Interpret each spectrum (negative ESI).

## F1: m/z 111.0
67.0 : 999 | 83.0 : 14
Best ion formula, uncertain: C5H3O3-. Possibly formed in the source. tR 8.8 min. Energy setting: 35.

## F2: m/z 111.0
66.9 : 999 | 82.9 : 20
Best ion formula, uncertain: C5H3O3-. Possibly formed in the source. tR 8.8 min. Energy setting: 35.

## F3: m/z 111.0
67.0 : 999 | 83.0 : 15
Best ion formula, uncertain: C5H3O3-. Possibly formed in the source. tR 8.8 min. Energy setting: 35.

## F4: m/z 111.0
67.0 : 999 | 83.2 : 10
Best ion formula, uncertain: C5H3O3-. Possibly formed in the source. tR 8.8 min. Energy setting: 35.

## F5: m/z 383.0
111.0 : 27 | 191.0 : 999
[2M-H]- of C6H8O7; a weak lead is Citric acid, O=C(O)CC(O)(CC(=O)O)C(=O)O or something close to it. Another ion of the same compound would help confirm this. tR 8.9 min. Energy setting: 35.

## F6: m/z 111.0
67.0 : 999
Best ion formula, uncertain: C5H3O3-. Possibly formed in the source. tR 8.9 min. Energy setting: 35.

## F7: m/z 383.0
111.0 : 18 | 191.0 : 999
The ion is C12H15O14-. Another ion of the same compound would help confirm this. tR 8.9 min. Energy setting: 35.

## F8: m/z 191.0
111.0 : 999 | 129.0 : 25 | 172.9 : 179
Best ion formula, uncertain: C6H7O7-. tR 8.9 min. Energy setting: 35.

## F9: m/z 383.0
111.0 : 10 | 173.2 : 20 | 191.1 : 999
The ion is C12H15O14-. Another ion of the same compound would help confirm this. tR 8.9 min. Energy setting: 35.

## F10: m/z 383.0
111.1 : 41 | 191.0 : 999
The ion is C12H15O14-. Another ion of the same compound would help confirm this. tR 9.0 min. Energy setting: 35.

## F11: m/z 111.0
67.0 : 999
Best ion formula, uncertain: C5H3O3-. Possibly formed in the source. tR 9.0 min. Energy setting: 35.

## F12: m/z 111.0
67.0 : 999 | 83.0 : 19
Best ion formula, uncertain: C5H3O3-. Possibly formed in the source. tR 9.0 min. Energy setting: 35.

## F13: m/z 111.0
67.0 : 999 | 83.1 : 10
Best ion formula, uncertain: C5H3O3-. Possibly formed in the source. tR 9.1 min. Energy setting: 35.

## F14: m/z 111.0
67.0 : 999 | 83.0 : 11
Best ion formula, uncertain: C5H3O3-. Possibly formed in the source. tR 9.1 min. Energy setting: 35.

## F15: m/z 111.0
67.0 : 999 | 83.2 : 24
Best ion formula, uncertain: C5H3O3-. Possibly formed in the source. tR 9.1 min. Energy setting: 35.

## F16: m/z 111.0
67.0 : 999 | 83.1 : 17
The ion is C5H3O3-. This scan alone may not settle the call. tR 9.2 min. Energy setting: 35.

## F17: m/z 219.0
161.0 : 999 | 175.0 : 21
The ion is C8H5Cl2O3-. This scan alone may not settle the call. tR 9.2 min. Energy setting: 35.

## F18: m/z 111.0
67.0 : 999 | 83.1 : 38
The ion is C5H3O3-. This scan alone may not settle the call. tR 9.2 min. Energy setting: 35.

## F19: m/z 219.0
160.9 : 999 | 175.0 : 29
Best ion formula, uncertain: C8H5Cl2O3-. tR 9.2 min. Energy setting: 35.

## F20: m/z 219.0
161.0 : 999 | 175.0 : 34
Tentatively 2,4-Dichlorophenoxyacetic acid, O=C(O)COc1ccc(Cl)cc1Cl (C8H6Cl2O3, [M-H]-). Likely class: Benzene and substituted derivatives. tR 9.2 min. Energy setting: 35.
Candidates for C8H6Cl2O3 [M-H]-, with the chance of each: 0.66 2,4-Dichlorophenoxyacetic acid, O=C(O)COc1ccc(Cl)cc1Cl | 0.06 3,4-dichlorophenoxyacetic acid, O=C(O)COc1ccc(Cl)c(Cl)c1 | 0.28 not listed

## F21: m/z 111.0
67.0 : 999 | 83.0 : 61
The ion is C5H3O3-. This scan alone may not settle the call. tR 9.2 min. Energy setting: 35.

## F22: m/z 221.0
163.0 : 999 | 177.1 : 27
The ion is C8H5Cl2O3-. What was isolated is the M+2 isotope of that ion. tR 9.2 min. Energy setting: 35.

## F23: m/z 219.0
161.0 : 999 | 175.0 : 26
Likely 2,4-Dichlorophenoxyacetic acid, O=C(O)COc1ccc(Cl)cc1Cl (C8H6Cl2O3, [M-H]-). Likely class: Benzene and substituted derivatives. tR 9.3 min. Energy setting: 35.
Candidates for C8H6Cl2O3 [M-H]-, with the chance of each: 0.79 2,4-Dichlorophenoxyacetic acid, O=C(O)COc1ccc(Cl)cc1Cl | 0.03 3,4-dichlorophenoxyacetic acid, O=C(O)COc1ccc(Cl)c(Cl)c1 | 0.18 not listed

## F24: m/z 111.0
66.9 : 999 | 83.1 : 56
The ion is C5H3O3-. This scan alone may not settle the call. tR 9.3 min. Energy setting: 35.

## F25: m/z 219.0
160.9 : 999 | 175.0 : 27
The ion is C8H5Cl2O3-. This scan alone may not settle the call. tR 9.3 min. Energy setting: 35.

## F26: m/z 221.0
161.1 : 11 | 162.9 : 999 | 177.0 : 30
Tentatively 2,4-Dichlorophenoxyacetic acid, O=C(O)COc1ccc(Cl)cc1Cl (C8H6Cl2O3, [M-H]-). What was isolated is the M+2 isotope of that ion. tR 9.3 min. Energy setting: 35.

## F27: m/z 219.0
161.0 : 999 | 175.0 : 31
Likely 2,4-Dichlorophenoxyacetic acid, O=C(O)COc1ccc(Cl)cc1Cl (C8H6Cl2O3, [M-H]-). Likely class: Benzene and substituted derivatives. This scan alone may not settle the call. tR 9.3 min. Energy setting: 35.
Candidates for C8H6Cl2O3 [M-H]-, with the chance of each: 0.73 2,4-Dichlorophenoxyacetic acid, O=C(O)COc1ccc(Cl)cc1Cl | 0.03 3,4-dichlorophenoxyacetic acid, O=C(O)COc1ccc(Cl)c(Cl)c1 | 0.24 not listed

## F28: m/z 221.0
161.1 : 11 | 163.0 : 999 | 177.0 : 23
Tentatively 2,4-Dichlorophenoxyacetic acid, O=C(O)COc1ccc(Cl)cc1Cl (C8H6Cl2O3, [M-H]-). What was isolated is the M+2 isotope of that ion. tR 9.3 min. Energy setting: 35.

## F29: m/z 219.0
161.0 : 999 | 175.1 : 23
Best ion formula, uncertain: C8H5Cl2O3-. tR 9.3 min. Energy setting: 35.

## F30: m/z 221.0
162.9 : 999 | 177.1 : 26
The ion is C8H5Cl2O3-. What was isolated is the M+2 isotope of that ion. tR 9.4 min. Energy setting: 35.

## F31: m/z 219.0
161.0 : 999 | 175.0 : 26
The ion is C8H5Cl2O3-. tR 9.4 min. Energy setting: 35.

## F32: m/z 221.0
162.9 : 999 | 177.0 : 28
Tentatively 2,4-Dichlorophenoxyacetic acid, O=C(O)COc1ccc(Cl)cc1Cl (C8H6Cl2O3, [M-H]-). Likely class: Benzene and substituted derivatives. What was isolated is the M+2 isotope of that ion. tR 9.4 min. Energy setting: 35.

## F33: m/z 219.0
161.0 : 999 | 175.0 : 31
Best ion formula, uncertain: C8H5Cl2O3-. This scan alone may not settle the call. tR 9.4 min. Energy setting: 35.

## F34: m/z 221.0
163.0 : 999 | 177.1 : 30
The ion is C8H5Cl2O3-. What was isolated is the M+2 isotope of that ion. tR 9.4 min. Energy setting: 35.

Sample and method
Listed for the study as a whole: Jatropha curcas, blank sample
Mass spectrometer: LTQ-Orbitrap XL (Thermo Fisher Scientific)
This injection: organism: Jatropha curcas; dev stage: stage 4; tissue: fruit; isolate: KDRI2022_SE15_JC0004
Project: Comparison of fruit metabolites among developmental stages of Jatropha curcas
